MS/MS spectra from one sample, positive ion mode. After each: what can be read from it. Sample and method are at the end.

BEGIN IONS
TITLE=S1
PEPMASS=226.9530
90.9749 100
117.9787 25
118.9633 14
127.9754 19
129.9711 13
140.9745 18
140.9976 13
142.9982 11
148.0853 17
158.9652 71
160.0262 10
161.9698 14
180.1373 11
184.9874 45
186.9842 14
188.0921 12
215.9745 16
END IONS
Likely inorganic or metal-containing ion. (p = 0.80). Elutes at 13.8 min.

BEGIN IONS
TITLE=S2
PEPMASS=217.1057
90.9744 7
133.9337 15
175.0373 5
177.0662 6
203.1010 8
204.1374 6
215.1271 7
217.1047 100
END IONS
Likely inorganic or metal-containing ion. This scan alone may not settle the call. (p = 0.78). Elutes at 13.8 min.

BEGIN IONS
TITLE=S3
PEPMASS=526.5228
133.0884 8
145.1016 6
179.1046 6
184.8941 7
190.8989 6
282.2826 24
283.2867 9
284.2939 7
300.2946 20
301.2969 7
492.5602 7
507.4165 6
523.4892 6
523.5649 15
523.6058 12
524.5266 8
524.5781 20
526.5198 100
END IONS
Tentative composition C33H68NO3+. This scan alone may not settle the call. Elutes at 13.8 min.

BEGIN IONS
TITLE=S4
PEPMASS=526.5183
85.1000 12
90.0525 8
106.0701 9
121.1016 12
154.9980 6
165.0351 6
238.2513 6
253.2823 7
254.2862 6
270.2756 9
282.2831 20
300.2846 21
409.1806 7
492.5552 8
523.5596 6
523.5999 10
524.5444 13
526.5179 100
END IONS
Tentative composition C33H68NO3+. This scan alone may not settle the call. Elutes at 13.8 min.

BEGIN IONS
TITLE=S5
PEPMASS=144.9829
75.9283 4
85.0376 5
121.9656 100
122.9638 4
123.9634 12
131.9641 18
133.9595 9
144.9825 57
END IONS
Likely inorganic or metal-containing ion. (p = 0.80). Elutes at 13.8 min.

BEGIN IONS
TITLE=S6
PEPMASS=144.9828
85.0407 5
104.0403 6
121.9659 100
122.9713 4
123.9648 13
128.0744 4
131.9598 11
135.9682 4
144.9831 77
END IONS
Tentative composition C5H2N2NaS+. This scan alone may not settle the call. Much of the strong signal is not assigned to this ion. Elutes at 13.9 min.

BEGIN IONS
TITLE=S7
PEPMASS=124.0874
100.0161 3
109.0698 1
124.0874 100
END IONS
Ion formula C6H10N3+; adduct and structure open. This scan alone may not settle the call. Elutes at 13.9 min.

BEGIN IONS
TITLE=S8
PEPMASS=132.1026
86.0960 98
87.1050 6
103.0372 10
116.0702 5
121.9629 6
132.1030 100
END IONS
[M+H]+ of C6H13NO2; a weak lead is Leucine, CC(C)CC(N)C(=O)O or something close to it. Class: Carboxylic acids and derivatives. (p = 0.62). Elutes at 13.9 min.
Fragment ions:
- 86.0960 C5H12N+ (CH2O2 lost)
- 116.0702 C5H10NO2+ (CH4 lost)
- 132.1030 C6H14NO2+ (precursor)
Possible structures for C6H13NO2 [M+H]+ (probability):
- Leucine, CC(C)CC(N)C(=O)O, p=0.62
- Isoleucine, CCC(C)C(N)C(=O)O, p=0.06
- something else, p=0.32

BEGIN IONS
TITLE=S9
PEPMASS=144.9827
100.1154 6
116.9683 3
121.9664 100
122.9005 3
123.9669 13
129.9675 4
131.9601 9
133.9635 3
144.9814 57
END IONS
Likely inorganic or metal-containing ion. (p = 0.80). Elutes at 13.9 min.

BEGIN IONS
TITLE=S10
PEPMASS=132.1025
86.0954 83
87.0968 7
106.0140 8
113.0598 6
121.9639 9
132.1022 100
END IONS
[M+H]+ of C6H13NO2; a weak lead is Leucine, CC(C)CC(N)C(=O)O or something close to it. Class: Carboxylic acids and derivatives. This scan alone may not settle the call. (p = 0.59). Elutes at 13.9 min.
Fragment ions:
- 86.0954 C5H12N+ (CH2O2 lost)
- 132.1022 C6H14NO2+ (precursor)
Possible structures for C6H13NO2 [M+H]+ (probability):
- Leucine, CC(C)CC(N)C(=O)O, p=0.59
- Isoleucine, CCC(C)C(N)C(=O)O, p=0.05
- something else, p=0.36

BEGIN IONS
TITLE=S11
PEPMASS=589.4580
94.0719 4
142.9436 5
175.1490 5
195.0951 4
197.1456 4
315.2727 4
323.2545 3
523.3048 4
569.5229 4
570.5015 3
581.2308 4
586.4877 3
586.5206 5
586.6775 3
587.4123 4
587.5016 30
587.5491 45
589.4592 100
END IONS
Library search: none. No formula scored well. Elutes at 14.0 min.

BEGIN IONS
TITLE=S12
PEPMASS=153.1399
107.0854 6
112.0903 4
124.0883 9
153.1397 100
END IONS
Tentative composition C9H17N2+. This scan alone may not settle the call. Elutes at 14.0 min.

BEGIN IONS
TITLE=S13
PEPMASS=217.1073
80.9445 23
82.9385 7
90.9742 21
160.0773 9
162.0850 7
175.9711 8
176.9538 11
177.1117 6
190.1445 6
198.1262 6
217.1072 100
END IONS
Likely inorganic or metal-containing ion. This scan alone may not settle the call. (p = 0.78). Elutes at 14.3 min.

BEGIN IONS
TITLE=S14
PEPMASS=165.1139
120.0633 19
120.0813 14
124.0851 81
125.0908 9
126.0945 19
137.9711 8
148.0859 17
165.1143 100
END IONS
Ion formula C8H13N4+; adduct and structure open. This scan alone may not settle the call. Elutes at 14.3 min.

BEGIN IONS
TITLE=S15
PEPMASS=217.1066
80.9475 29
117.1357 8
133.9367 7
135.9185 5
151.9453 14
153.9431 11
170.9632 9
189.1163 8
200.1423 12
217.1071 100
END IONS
Likely inorganic or metal-containing ion. This scan alone may not settle the call. (p = 0.78). Elutes at 14.3 min.

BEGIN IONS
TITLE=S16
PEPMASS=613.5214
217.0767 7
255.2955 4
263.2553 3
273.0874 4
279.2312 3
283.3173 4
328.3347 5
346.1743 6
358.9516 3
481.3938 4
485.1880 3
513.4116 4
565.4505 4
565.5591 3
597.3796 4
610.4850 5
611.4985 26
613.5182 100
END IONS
Tentative composition C40H69O4+. This scan alone may not settle the call. Elutes at 14.4 min.

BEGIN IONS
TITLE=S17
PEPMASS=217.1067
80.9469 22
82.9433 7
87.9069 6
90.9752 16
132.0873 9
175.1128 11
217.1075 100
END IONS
Likely inorganic or metal-containing ion. (p = 0.80). Elutes at 14.4 min.

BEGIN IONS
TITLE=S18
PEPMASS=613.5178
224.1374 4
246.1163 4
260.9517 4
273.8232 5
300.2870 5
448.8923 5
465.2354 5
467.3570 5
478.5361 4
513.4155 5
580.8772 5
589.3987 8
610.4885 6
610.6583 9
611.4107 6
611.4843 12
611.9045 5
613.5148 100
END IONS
Tentative composition C40H69O4+. This scan alone may not settle the call. Elutes at 14.4 min.

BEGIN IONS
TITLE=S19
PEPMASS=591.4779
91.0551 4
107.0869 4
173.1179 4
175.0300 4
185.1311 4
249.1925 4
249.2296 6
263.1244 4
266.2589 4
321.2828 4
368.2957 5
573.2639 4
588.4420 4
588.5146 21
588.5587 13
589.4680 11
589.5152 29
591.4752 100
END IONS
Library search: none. No formula scored well. Low-mass fragments fit 107.0869 C8H11+, 91.0551 C7H7+. Elutes at 14.4 min.

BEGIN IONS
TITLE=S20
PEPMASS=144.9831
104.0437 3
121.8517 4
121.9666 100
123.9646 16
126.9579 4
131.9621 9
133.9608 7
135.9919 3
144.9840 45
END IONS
Tentative composition C5H2N2NaS+. This scan alone may not settle the call. Much of the strong signal is not assigned to this ion. Elutes at 14.4 min.

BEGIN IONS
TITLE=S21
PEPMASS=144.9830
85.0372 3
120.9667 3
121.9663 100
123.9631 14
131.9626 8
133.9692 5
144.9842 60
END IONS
Tentative composition C5H2N2NaS+. This scan alone may not settle the call. Much of the strong signal is not assigned to this ion. Elutes at 14.4 min.

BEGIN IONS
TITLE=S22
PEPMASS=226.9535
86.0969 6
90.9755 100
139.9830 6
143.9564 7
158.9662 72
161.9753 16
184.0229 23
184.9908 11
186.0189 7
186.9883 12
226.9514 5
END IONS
Likely salt cluster ion: C3HO4F3Na3+. This scan alone may not settle the call. (p = 0.95). Elutes at 14.4 min.

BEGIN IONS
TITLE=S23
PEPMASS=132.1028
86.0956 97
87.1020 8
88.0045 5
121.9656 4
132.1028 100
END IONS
[M+H]+ of C6H13NO2; a weak lead is Leucine, CC(C)CC(N)C(=O)O or something close to it. Class: Carboxylic acids and derivatives. (p = 0.64). Elutes at 14.4 min.
Fragment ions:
- 86.0956 C5H12N+ (CH2O2 lost)
- 132.1028 C6H14NO2+ (precursor)
Possible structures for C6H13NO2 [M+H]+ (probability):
- Leucine, CC(C)CC(N)C(=O)O, p=0.64
- Isoleucine, CCC(C)C(N)C(=O)O, p=0.06
- something else, p=0.30

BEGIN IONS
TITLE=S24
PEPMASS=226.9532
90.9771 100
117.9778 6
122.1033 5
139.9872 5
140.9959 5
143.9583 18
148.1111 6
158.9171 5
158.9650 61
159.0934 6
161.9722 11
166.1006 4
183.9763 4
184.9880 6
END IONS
Likely inorganic or metal-containing ion. (p = 0.80). Elutes at 14.4 min.

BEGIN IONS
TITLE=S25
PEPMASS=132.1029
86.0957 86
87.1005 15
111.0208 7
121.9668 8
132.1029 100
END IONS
[M+H]+ of C6H13NO2; a weak lead is Leucine, CC(C)CC(N)C(=O)O or something close to it. Class: Carboxylic acids and derivatives. (p = 0.64). Elutes at 14.4 min.
Fragment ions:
- 86.0957 C5H12N+ (CH2O2 lost)
- 132.1029 C6H14NO2+ (precursor)
Possible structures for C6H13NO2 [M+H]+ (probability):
- Leucine, CC(C)CC(N)C(=O)O, p=0.64
- Isoleucine, CCC(C)C(N)C(=O)O, p=0.06
- something else, p=0.30

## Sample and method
Sample origin: Mus musculus
MS platform: maXis
Material: feces
Method: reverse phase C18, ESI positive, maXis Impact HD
Health: NASH, obese, no IgM
Treatment: high-fat diet
Antibiotics: none
Extract: ethanol-water (9:1)
Time: 11 months
Strain: C57Bl/6
Dataset: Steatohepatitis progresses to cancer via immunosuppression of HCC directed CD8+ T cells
